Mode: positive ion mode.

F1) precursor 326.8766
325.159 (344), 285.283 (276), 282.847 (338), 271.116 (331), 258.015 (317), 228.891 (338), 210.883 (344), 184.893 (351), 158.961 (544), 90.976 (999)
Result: Likely salt cluster ion: C2H4O4Cl2F3Na3K+. A better scan would help confirm this. Confidence 0.94. Eluted at 9.2 min.

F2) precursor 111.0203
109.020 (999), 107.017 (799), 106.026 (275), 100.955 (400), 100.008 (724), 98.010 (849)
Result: Best ion formula, uncertain: C2H8O3P+. A better scan would help confirm this. Much of the strong signal is not assigned to this ion. Eluted at 9.3 min.

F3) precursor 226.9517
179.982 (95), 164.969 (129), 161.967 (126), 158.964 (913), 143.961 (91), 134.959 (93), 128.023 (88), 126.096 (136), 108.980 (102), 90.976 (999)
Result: Likely inorganic or metal-containing ion. Confidence 0.80. Eluted at 9.3 min.

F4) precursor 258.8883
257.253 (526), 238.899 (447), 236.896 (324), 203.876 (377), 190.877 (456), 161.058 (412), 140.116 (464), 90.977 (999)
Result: Likely inorganic or metal-containing ion. A better scan would help confirm this. Confidence 0.64. Eluted at 9.3 min.

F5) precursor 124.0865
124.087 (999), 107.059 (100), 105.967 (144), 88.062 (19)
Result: The ion is C6H10N3+. A better scan would help confirm this. Eluted at 9.4 min.

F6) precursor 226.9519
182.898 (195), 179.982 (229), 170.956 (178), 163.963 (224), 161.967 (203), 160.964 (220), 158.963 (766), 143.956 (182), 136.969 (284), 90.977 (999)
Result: Likely salt cluster ion: C3H3O6Na4+. A better scan would help confirm this. Confidence 0.95. Eluted at 9.4 min.

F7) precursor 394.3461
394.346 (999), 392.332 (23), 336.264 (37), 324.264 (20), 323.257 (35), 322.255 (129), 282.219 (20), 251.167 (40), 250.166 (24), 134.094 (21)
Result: C28H44N+; most likely C28H43N as [M+H]+. No structure assigned. Eluted at 9.4 min.

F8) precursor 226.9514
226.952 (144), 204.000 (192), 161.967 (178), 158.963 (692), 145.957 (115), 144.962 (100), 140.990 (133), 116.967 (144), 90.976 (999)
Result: Likely inorganic or metal-containing ion. Confidence 0.80. Eluted at 9.4 min.

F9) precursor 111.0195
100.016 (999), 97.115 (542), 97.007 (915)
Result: Best ion formula, uncertain: C2H8O3P+. A better scan would help confirm this. Eluted at 9.4 min.

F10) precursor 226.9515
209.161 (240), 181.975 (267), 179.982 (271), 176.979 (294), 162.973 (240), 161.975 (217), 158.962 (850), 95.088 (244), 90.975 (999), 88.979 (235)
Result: Likely inorganic or metal-containing ion. A better scan would help confirm this. Confidence 0.78. Eluted at 9.4 min.

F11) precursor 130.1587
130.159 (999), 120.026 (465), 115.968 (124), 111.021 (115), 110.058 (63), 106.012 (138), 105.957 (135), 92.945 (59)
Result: Best ion formula, uncertain: C8H20N+. Eluted at 9.5 min.

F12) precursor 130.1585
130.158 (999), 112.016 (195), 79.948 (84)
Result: Best ion formula, uncertain: C8H20N+. A better scan would help confirm this. Eluted at 9.6 min.

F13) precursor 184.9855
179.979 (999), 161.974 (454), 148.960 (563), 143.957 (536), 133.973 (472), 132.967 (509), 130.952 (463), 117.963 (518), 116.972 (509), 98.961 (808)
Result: Likely inorganic or metal-containing ion. A better scan would help confirm this. Confidence 0.77. Eluted at 9.6 min.

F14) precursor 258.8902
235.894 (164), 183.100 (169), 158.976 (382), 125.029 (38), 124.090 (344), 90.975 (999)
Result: Likely inorganic or metal-containing ion. A better scan would help confirm this. Confidence 0.75. Eluted at 9.7 min.

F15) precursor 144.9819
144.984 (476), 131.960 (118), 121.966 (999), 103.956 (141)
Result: Likely inorganic or metal-containing ion. Confidence 0.80. Eluted at 9.7 min.

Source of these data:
Source: Homo sapiens
MS platform: maXis
Study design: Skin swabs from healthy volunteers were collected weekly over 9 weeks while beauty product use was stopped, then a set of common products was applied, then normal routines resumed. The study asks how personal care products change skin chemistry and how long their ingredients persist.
Material: skin swab, Foot
Clinical group: healthy
Time: week 9
Method: C18 positive ESI, maXis Q-TOF
Treatment: personal products resumed
Title: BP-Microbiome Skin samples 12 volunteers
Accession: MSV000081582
